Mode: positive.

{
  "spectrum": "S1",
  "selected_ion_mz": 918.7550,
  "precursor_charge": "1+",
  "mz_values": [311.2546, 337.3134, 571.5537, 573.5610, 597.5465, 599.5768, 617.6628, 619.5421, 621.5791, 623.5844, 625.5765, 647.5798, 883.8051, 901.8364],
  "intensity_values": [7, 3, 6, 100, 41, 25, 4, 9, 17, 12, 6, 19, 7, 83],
  "annotation": ["", "", "", "C39H73O2+", "C37H73O5+", "C41H75O2+", "", "C43H71O2+", "C40H77O4+", "", "C39H77O5+", "C45H75O2+", "", ""]
}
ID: Tentative composition C59H100NO6+. It comes off at 1592 s.

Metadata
Acquired on: LTQ Velos ETD
Method: LC-MS/MS lipidomics positive mode
Run type: pooled QC
Project: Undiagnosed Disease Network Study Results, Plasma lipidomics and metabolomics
